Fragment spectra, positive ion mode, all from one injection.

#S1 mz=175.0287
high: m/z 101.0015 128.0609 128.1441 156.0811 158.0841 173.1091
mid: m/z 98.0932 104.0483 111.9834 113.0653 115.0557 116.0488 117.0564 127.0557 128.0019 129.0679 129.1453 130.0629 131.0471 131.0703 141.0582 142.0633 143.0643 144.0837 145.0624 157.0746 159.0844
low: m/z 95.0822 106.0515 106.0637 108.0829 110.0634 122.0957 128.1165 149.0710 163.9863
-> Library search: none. No formula scored well. It comes off at 106 s.

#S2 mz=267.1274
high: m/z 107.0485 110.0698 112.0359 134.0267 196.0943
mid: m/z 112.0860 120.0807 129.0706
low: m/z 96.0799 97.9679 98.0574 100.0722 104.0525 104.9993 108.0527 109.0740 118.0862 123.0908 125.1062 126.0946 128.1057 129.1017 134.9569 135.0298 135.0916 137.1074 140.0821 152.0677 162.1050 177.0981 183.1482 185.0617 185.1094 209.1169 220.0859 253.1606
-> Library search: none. No formula scored well. Small ions: 137.1074 C8H13N2+. It comes off at 214 s.

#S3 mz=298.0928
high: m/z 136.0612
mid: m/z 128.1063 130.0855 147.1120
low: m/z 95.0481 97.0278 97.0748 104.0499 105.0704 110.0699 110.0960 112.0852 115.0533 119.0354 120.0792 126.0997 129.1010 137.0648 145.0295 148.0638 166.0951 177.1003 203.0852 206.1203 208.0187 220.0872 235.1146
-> Ion C11H16N5O3S+, likely [M+H]+ of C11H15N5O3S; structure open. (p = 0.73). It comes off at 104 s.
Possible structures for C11H15N5O3S [M+H]+ (probability): 5'-methylthioadenosine, CSCC1OC(n2cnc3c(N)ncnc32)C(O)C1O: 26%; other: 74%
Fragment ions: 128.1063 = C7H14NO+; 129.1010 = C6H13N2O+; 130.0855 = C6H12NO2+; 136.0612 = C5H6N5+

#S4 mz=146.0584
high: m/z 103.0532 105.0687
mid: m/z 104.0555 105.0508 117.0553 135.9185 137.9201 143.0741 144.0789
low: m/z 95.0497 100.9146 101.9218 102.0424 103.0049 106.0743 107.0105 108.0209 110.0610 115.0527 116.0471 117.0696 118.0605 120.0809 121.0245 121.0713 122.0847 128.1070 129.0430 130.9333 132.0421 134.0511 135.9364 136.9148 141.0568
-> Tentative composition C9H8NO+. Much of the strong signal is not assigned to this ion. It comes off at 117 s.

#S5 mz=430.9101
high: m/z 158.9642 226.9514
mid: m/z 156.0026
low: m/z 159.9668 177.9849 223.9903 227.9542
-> Reads as salt cluster ion (C6O6F9Na4+). (p = 0.95). It comes off at 93 s.

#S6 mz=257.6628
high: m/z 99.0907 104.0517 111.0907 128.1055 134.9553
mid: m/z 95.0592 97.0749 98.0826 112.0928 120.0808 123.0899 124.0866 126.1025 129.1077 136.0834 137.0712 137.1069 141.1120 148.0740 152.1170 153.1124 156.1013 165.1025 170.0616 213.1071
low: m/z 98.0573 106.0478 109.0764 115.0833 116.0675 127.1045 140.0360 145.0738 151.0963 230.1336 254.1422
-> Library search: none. No formula scored well. It comes off at 195 s.

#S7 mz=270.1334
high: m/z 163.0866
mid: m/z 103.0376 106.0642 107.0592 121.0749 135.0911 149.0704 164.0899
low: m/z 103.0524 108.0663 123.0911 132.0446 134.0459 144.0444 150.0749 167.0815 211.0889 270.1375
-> Tentatively Endralazine, NNc1cc2c(nn1)CCN(C(=O)c1ccccc1)C2 or a related isomer (C14H15N5O, [M+H]+). This scan alone may not settle the call. (p = 0.52). It comes off at 124 s.
Fragment ions: 106.0642 = C7H8N+; 107.0592 = C6H7N2+; 121.0749 = C7H9N2+; 123.0911 = C7H11N2+; 134.0459 = C5H4N5+; 135.0911 = C8H11N2+; 149.0704 = C8H9N2O+; 163.0866 = C9H11N2O+

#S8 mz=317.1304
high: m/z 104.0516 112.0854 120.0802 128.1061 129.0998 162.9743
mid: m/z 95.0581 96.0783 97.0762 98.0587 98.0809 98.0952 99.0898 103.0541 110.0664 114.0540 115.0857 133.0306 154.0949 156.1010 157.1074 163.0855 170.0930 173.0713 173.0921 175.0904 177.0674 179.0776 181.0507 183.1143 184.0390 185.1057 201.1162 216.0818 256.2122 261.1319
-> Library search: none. No formula scored well. Precursor loses C8H13NO5 to 114.0540. Small ions: 115.0857 C5H11N2O+, 103.0541 C8H7+, 99.0898 C5H11N2+, 98.0952 C6H12N+, 97.0762 C5H9N2+. It comes off at 204 s.

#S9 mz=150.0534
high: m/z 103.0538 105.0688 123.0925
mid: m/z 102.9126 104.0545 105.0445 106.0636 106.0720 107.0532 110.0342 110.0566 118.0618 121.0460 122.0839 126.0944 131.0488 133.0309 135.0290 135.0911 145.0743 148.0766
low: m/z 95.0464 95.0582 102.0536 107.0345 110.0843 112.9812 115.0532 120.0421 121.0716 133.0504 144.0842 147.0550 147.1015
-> Ion C8H8NO2+, likely [M+H]+ of C8H7NO2; structure open. Much of the strong signal is not assigned to this ion. It comes off at 116 s.

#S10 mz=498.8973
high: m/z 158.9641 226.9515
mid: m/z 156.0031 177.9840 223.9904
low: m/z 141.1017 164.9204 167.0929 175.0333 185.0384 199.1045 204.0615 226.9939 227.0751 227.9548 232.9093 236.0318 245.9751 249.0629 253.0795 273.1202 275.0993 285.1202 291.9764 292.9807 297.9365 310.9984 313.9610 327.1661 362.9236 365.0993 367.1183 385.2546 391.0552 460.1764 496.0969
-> Likely inorganic or metal-containing ion. This scan alone may not settle the call. (p = 0.76). It comes off at 95 s.

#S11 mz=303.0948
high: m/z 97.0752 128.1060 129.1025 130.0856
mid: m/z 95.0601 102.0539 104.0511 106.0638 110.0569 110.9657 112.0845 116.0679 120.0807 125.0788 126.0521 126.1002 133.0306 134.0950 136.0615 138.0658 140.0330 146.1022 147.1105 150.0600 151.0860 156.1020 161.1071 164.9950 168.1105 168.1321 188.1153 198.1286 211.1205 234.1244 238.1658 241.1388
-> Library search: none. No formula scored well. Small ions: 147.1105 C6H15N2O2+, 102.0539 C4H8NO2+. It comes off at 105 s.

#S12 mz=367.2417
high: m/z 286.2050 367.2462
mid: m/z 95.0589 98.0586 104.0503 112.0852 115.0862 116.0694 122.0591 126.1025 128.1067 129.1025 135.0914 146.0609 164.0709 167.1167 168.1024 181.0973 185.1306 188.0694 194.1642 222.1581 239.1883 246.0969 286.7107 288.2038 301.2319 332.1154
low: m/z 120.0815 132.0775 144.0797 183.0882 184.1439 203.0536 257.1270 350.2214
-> Tentative composition C17H31N6O3+. This ion alone may not settle the call. (p = 0.55). It comes off at 118 s.
Fragment ions: 95.0589 = C5H7N2+; 98.0586 = C5H8NO+; 104.0503 = C7H6N+; 112.0852 = C5H10N3+; 115.0862 = C5H11N2O+; 116.0694 = C5H10NO2+; 120.0815 = C8H10N+; 122.0591 = C7H8NO+; 126.1025 = C6H12N3+; 128.1067 = C7H14NO+; 129.1025 = C6H13N2O+; 135.0914 = C8H11N2+; 144.0797 = C10H10N+; 146.0609 = C9H8NO+; 164.0709 = C9H10NO2+; 167.1167 = C9H15N2O+; 168.1024 = C9H14NO2+; 181.0973 = C9H13N2O2+; 184.1439 = C9H18N3O+; 188.0694 = C11H10NO2+; 194.1642 = C11H20N3+; 222.1581 = C12H20N3O+; 301.2319 = C13H29N6O2+; 367.2462 = C17H31N6O3+ precursor

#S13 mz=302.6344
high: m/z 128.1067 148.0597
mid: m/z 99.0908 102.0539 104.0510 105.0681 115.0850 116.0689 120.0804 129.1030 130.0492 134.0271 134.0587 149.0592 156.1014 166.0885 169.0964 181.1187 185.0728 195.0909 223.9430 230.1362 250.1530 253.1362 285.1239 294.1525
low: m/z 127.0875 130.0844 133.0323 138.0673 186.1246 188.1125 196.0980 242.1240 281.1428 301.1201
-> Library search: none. No formula scored well. Small ions: 102.0539 C4H8NO2+, 99.0908 C5H11N2+. It comes off at 210 s.

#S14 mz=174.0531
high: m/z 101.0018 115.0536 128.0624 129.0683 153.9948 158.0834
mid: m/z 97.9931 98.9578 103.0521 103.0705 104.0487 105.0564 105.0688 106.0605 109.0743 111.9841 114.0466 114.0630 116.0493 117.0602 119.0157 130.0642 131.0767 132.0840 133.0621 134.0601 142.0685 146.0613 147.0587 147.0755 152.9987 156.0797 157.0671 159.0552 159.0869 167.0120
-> Tentative composition C10H8NO2+. This scan alone may not settle the call. Much of the strong signal is not assigned to this ion. It comes off at 117 s.

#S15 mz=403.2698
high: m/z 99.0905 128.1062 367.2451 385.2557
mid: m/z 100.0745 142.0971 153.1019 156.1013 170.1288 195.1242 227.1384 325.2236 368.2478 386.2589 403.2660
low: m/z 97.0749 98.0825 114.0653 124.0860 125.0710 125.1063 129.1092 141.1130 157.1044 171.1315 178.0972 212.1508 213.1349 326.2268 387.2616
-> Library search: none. Candidate ion formulas, none certain: C22H35N4O3+ (92% of fragment height). Precursor loses C6H6 to 325.2236. Small ions: 99.0905 C5H11N2+. It comes off at 149 s.

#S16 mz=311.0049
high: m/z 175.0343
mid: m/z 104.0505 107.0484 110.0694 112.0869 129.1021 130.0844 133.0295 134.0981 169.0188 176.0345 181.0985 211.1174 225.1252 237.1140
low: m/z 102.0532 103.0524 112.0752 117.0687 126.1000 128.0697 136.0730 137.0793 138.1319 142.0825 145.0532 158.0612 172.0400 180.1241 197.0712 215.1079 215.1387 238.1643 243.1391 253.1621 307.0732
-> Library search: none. No formula scored well. Small ions: 102.0532 C4H8NO2+. It comes off at 99 s.

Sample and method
Source: Photorhabdus or Xenorhabdus
Mass spectrometer: impact
Preparation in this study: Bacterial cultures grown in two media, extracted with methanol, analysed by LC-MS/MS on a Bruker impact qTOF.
Method: Bruker impact qTOF LC-MS/MS
Extract: methanol
Material: bacterial culture extract
Study: PhotoXeno Thai screen
Tags: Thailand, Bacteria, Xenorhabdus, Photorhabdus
